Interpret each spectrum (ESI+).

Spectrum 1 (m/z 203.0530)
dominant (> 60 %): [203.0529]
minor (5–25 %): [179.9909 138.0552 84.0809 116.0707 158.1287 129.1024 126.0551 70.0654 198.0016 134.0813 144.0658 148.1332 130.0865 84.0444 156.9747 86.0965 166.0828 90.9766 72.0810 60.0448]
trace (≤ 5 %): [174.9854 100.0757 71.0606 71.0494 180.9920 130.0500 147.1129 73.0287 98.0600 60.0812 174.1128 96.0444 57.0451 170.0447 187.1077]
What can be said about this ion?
Low-mass fragments fit 130.0500 C5H8NO3+, 84.0444 C4H6NO+, 73.0287 C3H5O2+, 71.0606 C3H7N2+, 60.0448 C2H6NO+, 57.0451 C2H5N2+. Possible markers: 84.0444 (glutamate or glutamine fragment). No formula scored well. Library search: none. RT 18 s.

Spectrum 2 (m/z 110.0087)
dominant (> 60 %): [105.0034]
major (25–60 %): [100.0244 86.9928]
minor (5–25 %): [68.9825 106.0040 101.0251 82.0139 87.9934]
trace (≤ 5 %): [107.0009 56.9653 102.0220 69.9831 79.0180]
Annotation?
Likely magnesium adduct ion: MgC3H4NO2+. RT 19 s.

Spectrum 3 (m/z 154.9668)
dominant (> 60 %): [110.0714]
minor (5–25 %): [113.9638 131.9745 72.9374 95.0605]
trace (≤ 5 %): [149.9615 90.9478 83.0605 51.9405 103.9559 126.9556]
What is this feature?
Likely inorganic or metal-containing ion. A better scan would help confirm this. RT 16 s.

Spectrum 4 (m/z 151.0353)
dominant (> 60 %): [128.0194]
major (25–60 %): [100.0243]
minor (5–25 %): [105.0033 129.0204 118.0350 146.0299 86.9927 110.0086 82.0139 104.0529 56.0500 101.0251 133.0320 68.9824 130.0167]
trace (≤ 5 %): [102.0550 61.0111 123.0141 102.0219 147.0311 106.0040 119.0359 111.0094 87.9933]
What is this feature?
Likely magnesium adduct ion: MgC5H7N2O2+. A better scan would help confirm this. RT 19 s.

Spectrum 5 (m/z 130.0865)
dominant (> 60 %): [84.0809 [C5H10N+ (loss of CH2O2)]]
major (25–60 %): [84.0445 [C4H6NO+ (loss of C2H6O)] 130.0865 [precursor]]
minor (5–25 %): [86.0965 [C5H12N+ (loss of CO2)] 85.0841]
trace (≤ 5 %): [85.0477 125.9612 85.0285 122.0194 56.0500 70.0654]
Identity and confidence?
[M+H]+ of C6H11NO2; best candidate, uncertain: Pipecolic acid, O=C(O)C1CCCCN1. Class: Carboxylic acids and derivatives. RT 17 s.
Possible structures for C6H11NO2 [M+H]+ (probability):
Pipecolic acid, O=C(O)C1CCCCN1 (0.69)
something else (0.31)

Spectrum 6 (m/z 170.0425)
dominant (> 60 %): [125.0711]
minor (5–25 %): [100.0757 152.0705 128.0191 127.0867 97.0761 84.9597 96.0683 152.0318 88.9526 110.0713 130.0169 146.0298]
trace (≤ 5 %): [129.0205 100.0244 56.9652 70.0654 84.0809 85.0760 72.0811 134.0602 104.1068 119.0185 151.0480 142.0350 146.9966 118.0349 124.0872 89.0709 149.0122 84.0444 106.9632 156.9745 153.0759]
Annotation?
Best ion formula, uncertain: C5H9NNaO4+. Much of the strong signal is not assigned to this ion. RT 20 s.

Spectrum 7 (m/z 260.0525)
dominant (> 60 %): [260.0527 [precursor] 86.0965 [C5H12N+ (loss of C3H3KO6)]]
major (25–60 %): [84.0809 [C5H10N+ (loss of C3H5KO6)] 129.1024 104.1070 [C5H14NO+ (loss of C3HKO5)] 147.1130 130.0865 [C6H12NO2+ (loss of C2H3KO4)] 105.1104]
minor (5–25 %): [254.9512 72.0811 [C4H10N+ (loss of C4H5KO6)] 147.0765 144.1020 236.9443 85.0285 [C4H5O2+ (loss of C4H10KNO4)] 130.0502 [C5H8NO3+ (loss of C3H7KO3)] 100.0757 [C5H10NO+ (loss of C3H5KO5)] 70.0654 [C4H8N+ (loss of C4H7KO6)] 232.0607 148.0605 [C5H10NO4+ (loss of C3H5KO2)] 84.0445 [C4H6NO+ (loss of C4H9KO5)] 214.0513 85.0396 143.1182 189.0551 87.0555 60.0448 [C2H6NO+] 171.1491 87.0996 215.1393 101.1075 204.1343 101.0720]
trace (≤ 5 %): [133.0609 99.0442 [C5H7O2+ (loss of C3H8KNO4)] 102.0552 [C4H8NO2+ (loss of C4H7KO4)] 199.9905]
What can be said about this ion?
Best ion formula, uncertain: C8H15KNO6+. Another ion of the same compound would help confirm this. RT 19 s.

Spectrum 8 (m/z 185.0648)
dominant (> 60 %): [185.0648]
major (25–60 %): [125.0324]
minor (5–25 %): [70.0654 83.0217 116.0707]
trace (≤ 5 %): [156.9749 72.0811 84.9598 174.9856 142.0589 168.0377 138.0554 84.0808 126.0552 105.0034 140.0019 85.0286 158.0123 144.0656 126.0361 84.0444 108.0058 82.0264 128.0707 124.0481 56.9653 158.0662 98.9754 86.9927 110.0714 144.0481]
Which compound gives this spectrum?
Low-mass fragments fit 116.0707 C5H10NO2+. Ranked ion formulas (unconfirmed): C4H10N4NaO3+ (55% of fragment height). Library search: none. RT 19 s.

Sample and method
Source: Mus musculus
Acquired on: Q-Exactive
Preparation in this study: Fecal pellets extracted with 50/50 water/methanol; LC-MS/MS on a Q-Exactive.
Sample metadata: time: collection 4; dose: 8 weeks; medium: high-fat diet; setting: On counter; cage: 4; treatment: room air control; genotype: LDLR knockout; material: feces; extract: 50/50 water/methanol; latitude and longitude as deposited: 32.84 N, 117.26 W
Data set: Mouse Fecal Metabolites
MassIVE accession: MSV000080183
